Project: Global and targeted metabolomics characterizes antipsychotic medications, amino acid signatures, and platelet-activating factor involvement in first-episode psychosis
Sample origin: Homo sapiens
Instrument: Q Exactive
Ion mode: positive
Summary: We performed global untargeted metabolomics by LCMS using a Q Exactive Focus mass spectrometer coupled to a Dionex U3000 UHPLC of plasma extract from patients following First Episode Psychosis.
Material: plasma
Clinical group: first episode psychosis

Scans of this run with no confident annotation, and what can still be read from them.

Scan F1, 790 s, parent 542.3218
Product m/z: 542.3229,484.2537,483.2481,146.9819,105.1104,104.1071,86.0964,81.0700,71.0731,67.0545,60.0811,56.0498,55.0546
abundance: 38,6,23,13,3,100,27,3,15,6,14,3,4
annotation: precursor,-,C23H41NaO7P+ (C3H9N lost),C2H5NaO4P+,-,C5H14NO+,C5H12N+,-,-,C5H7+,C3H10N+,-,-
Interpretation: Likely formula C26H50NO7P ([M+Na]+, ion C26H50NNaO7P+). Likely class: Glycerophospholipids. (p = 0.97)

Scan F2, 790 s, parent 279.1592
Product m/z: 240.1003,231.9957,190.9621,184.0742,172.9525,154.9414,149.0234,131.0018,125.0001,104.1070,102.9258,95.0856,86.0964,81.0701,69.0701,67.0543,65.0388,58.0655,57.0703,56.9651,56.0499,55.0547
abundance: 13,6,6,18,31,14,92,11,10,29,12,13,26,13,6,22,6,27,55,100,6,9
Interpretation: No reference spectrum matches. Formula: undetermined. By mass alone: 104.1070 C5H14NO+, 95.0856 C7H11+, 86.0964 C5H12N+, 81.0701 C6H9+, 69.0701 C5H9+, 67.0543 C5H7+, 65.0388 C5H5+, 58.0655 C3H8N+, 57.0703 C4H9+, 56.0499 C3H6N+, 55.0547 C4H7+.

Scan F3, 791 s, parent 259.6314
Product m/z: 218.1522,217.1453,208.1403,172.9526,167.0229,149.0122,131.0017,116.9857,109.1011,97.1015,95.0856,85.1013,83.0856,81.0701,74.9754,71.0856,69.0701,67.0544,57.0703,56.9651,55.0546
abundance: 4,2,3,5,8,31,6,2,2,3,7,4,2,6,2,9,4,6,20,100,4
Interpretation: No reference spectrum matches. Formula: undetermined. By mass alone: 57.0703 C4H9+.

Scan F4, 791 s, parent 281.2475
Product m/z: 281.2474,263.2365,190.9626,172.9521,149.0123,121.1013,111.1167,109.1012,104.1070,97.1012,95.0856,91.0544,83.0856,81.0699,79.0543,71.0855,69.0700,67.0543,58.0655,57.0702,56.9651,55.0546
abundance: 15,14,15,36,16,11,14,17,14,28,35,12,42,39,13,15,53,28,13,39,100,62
annotation: precursor,C18H31O+ (H2O lost),-,-,-,C9H13+,C8H15+,C8H13+,-,C7H13+,C7H11+,C7H7+,C6H11+,C6H9+,C6H7+,C5H11+,C5H9+,C5H7+,-,C4H9+,-,C4H7+
Interpretation: Ion formula C18H33O2+; adduct and structure open. Likely class: Fatty Acyls. (p = 1.00)

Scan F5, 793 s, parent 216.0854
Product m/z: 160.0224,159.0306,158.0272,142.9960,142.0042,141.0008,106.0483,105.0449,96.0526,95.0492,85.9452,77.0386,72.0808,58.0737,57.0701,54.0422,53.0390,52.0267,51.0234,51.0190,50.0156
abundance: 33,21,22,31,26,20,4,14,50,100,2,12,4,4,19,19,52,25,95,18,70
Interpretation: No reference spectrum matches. Formula: undetermined. Mass differences fit C4H8 to 160.0224. By mass alone: 105.0449 C6H5N2+, 95.0492 C6H7O+, 77.0386 C6H5+, 57.0701 C4H9+, 53.0390 C4H5+, 51.0234 C4H3+.

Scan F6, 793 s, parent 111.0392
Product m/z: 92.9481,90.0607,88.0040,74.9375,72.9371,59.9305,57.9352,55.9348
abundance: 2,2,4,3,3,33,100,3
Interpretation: Reads as inorganic or metal-containing ion. (p = 0.80)

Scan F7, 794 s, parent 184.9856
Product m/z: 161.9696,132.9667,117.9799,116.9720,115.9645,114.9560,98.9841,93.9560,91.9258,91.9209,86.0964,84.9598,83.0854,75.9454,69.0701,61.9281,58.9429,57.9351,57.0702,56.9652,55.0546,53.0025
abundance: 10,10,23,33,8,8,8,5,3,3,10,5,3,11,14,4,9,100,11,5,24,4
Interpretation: Reads as inorganic or metal-containing ion. (p = 0.80)

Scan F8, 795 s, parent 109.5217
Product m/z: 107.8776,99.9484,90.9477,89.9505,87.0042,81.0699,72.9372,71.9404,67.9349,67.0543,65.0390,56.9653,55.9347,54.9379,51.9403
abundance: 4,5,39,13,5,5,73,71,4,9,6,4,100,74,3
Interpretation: Reads as inorganic or metal-containing ion. (p = 0.80)

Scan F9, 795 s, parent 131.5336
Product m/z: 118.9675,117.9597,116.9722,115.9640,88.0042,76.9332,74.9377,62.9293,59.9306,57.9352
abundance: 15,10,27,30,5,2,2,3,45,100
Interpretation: Reads as inorganic or metal-containing ion. (p = 0.80)

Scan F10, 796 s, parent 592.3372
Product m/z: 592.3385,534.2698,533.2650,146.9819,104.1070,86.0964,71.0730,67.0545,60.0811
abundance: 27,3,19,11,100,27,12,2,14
annotation: precursor,-,C27H43NaO7P+ (C3H9N lost),C2H5NaO4P+,C5H14NO+,C5H12N+,-,-,C3H10N+
Interpretation: A weak lead: LPC 22:5, C30H52NO7P, [M+Na]+. (p = 0.56)

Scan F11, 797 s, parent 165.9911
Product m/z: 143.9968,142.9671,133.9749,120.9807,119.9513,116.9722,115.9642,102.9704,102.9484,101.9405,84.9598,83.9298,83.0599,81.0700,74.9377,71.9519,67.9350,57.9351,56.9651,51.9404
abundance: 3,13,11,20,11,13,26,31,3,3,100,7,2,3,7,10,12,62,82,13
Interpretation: Reads as inorganic or metal-containing ion. (p = 0.80)

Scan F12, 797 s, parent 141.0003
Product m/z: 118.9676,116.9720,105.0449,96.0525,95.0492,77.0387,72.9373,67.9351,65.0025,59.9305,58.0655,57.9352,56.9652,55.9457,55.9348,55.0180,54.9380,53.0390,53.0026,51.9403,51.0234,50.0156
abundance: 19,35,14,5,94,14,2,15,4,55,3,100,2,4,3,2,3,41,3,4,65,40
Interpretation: Ion formula C6H5O2S+; adduct and structure open. Much of the strong signal is not assigned to this ion.

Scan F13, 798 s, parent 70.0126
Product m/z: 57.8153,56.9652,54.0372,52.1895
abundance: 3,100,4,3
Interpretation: Reads as inorganic or metal-containing ion. A better scan would help confirm this. (p = 0.78)

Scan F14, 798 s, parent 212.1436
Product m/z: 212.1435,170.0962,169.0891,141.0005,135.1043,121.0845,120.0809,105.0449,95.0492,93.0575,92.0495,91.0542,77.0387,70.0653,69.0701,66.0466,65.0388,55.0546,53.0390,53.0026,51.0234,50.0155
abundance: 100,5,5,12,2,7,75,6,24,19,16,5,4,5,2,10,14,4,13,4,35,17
annotation: precursor,C12H12N+ (C3H6 lost),-,-,-,-,C8H10N+ (C7H8 lost),-,-,C6H7N+•,C6H6N+,C7H7+,C6H5+,C4H8N+,-,-,C5H5+,C4H7+,C4H5+,-,C4H3+,C4H2+•
Interpretation: [M+H]+ of C15H17N; best candidate, uncertain: N-phenyl-4-propan-2-ylaniline, CC(C)c1ccc(Nc2ccccc2)cc1. Likely class: Benzene and substituted derivatives. (p = 0.61).
Possible structures for C15H17N [M+H]+ (probability): 61% N-phenyl-4-propan-2-ylaniline, CC(C)c1ccc(Nc2ccccc2)cc1; 39% something else

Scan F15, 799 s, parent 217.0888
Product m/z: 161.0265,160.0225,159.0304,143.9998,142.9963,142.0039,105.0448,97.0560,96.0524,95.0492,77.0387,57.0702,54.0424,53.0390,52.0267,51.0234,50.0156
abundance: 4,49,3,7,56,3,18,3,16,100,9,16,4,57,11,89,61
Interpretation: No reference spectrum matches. Candidate ion formulas, none certain: C10H17O3S+ (score 0.16, explains 54%). By mass alone: 95.0492 C6H7O+, 57.0702 C4H9+, 53.0390 C4H5+, 51.0234 C4H3+.

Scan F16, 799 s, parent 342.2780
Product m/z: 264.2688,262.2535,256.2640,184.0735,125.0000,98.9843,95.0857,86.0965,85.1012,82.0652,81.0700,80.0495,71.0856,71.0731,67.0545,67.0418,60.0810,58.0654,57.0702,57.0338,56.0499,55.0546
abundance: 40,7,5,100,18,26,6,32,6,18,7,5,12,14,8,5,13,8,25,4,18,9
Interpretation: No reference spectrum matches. Formula: undetermined. By mass alone: 95.0857 C7H11+, 86.0965 C5H12N+, 85.1012 C6H13+, 82.0652 C5H8N+, 81.0700 C6H9+, 71.0856 C5H11+, 67.0545 C5H7+, 60.0810 C3H10N+, 58.0654 C3H8N+, 57.0702 C4H9+, 56.0499 C3H6N+, 55.0546 C4H7+.

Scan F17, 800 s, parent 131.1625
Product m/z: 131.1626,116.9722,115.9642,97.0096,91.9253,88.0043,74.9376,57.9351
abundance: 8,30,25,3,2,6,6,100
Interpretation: Reads as inorganic or metal-containing ion. (p = 0.80)

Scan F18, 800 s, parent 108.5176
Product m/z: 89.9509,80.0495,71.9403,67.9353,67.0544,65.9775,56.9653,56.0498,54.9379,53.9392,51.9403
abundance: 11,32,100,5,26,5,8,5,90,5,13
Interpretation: Reads as inorganic or metal-containing ion. (p = 0.80)

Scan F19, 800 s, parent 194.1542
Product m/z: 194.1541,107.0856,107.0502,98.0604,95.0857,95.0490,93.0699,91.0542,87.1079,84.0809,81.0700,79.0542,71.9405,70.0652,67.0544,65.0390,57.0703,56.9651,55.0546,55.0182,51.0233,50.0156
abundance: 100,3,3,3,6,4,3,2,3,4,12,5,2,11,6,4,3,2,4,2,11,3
annotation: precursor,C8H11+ (C4H9NO lost),C7H7O+ (C5H13N lost),C5H8NO+ (C7H12 lost),C7H11+ (C5H9NO lost),C6H7O+ (C6H13N lost),C7H9+,C7H7+,-,C5H10N+,C6H9+,C6H7+,-,C4H8N+,C5H7+,C5H5+,C4H9+,-,C4H7+,C3H3O+,C4H3+,C4H2+•
Interpretation: Best ion formula, uncertain: C12H20NO+. (p = 0.76)

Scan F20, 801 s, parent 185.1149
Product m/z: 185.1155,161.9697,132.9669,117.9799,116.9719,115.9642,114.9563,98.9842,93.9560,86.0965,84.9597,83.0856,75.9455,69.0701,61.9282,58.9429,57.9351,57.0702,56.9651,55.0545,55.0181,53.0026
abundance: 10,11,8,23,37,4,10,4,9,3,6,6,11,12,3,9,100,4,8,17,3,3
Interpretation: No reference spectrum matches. Formula: undetermined.

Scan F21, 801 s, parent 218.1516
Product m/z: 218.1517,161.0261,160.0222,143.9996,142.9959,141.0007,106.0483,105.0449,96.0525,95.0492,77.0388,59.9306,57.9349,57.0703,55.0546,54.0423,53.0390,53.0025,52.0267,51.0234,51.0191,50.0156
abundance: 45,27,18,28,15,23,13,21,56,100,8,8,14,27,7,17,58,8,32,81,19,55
annotation: precursor,-,-,-,-,-,-,-,-,C6H7O+,C6H5+,-,-,C4H9+,C4H7+,-,C4H5+,C3HO+,-,C4H3+,-,C4H2+•
Interpretation: Likely formula C12H21NO ([M+Na]+, ion C12H21NNaO+). Another ion of the same compound would help confirm this. (p = 0.70)

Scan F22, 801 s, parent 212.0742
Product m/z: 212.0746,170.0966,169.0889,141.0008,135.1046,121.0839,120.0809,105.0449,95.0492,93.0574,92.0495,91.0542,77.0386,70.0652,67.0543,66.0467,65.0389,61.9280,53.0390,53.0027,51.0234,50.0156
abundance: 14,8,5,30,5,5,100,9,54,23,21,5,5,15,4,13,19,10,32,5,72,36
annotation: precursor,-,-,C6H5O2S+ (C4H9N lost),-,-,C8H10N+ (C2H4O2S lost),-,C6H7O+,C6H7N+•,C6H6N+,C7H7+,C6H5+,C4H8N+,-,-,C5H5+,-,C4H5+,C3HO+,C4H3+,C4H2+•
Interpretation: [M+H]+ of C10H13NO2S; best candidate, uncertain: 1-(benzenesulfonyl)pyrrolidine, O=S(=O)(c1ccccc1)N1CCCC1. This spectrum alone may not be enough to confirm it. (p = 0.51).
Possible structures for C10H13NO2S [M+H]+ (probability): 51% 1-(benzenesulfonyl)pyrrolidine, O=S(=O)(c1ccccc1)N1CCCC1; 49% something else
